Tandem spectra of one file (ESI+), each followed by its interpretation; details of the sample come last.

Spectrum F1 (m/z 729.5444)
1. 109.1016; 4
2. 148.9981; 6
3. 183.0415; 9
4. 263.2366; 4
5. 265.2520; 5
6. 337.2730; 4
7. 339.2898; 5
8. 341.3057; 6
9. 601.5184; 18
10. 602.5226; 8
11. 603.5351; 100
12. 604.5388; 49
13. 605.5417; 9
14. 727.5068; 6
Tentatively CCCCCC=CCC=CCCCCCCCC(=O)OC(COC(=O)CCCCCCCCCCCCCCCCC)COP(=O)(O)OCC or a related isomer (C41H77O8P, [M+H]+). tR 662 s.
Structure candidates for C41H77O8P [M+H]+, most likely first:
  CCCCCC=CCC=CCCCCCCCC(=O)OC(COC(=O)CCCCCCCCCCCCCCCCC)COP(=O)(O)OCC, p=0.63
  other, p=0.37
Assigned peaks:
  m/z 183.0415 C5H12O5P+
  m/z 263.2366 C18H31O+
  m/z 265.2520 C18H33O+
  m/z 339.2898 C21H39O3+
  m/z 341.3057 C21H41O3+
  m/z 601.5184 C39H69O4+
  m/z 603.5351 C39H71O4+

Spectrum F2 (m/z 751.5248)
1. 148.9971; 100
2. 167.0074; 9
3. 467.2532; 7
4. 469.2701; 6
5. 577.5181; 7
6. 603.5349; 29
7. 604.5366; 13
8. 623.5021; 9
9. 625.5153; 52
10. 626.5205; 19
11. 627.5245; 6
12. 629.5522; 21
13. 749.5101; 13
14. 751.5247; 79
C41H77NaO8P+; most likely C41H77O8P as [M+Na]+. No structure assigned. Likely class: Glycerophospholipids. tR 666 s.
Structure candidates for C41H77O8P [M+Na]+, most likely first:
  CCCCCCCCC=CCCCCCCCC(=O)OCC(COP(=O)(O)OCC)OC(=O)CCCCCCCC=CCCCCCCCC, p=0.30
  CCCCCCCCC=CCCCCCCCC(=O)OCC(COP(=O)(OC)OC)OC(=O)CCCCCCCC=CCCCCCCCC, p=0.07
  other, p=0.63
Assigned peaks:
  m/z 148.9971 C2H7NaO4P+
  m/z 167.0074 C2H9NaO5P+
  m/z 467.2532 C23H41NaO6P+
  m/z 751.5247 C41H77NaO8P+ (precursor)

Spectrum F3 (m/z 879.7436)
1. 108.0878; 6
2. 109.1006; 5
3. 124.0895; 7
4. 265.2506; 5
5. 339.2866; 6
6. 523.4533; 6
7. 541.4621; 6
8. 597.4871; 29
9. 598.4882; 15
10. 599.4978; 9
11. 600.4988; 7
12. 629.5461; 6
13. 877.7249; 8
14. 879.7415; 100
C57H99O6+; most likely C57H98O6 as [M+H]+. No structure assigned. tR 655 s.

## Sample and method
Source given for the study: food metagenome
Mass spectrometer: maXis
Preparation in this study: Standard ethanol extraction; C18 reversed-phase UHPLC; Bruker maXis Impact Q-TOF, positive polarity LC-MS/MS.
Treatment: raw
Method: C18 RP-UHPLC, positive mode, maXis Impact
Extract: ethanol
Material: tomato
Study: GFOP - Food - Plate12 fruit vegetable
MassIVE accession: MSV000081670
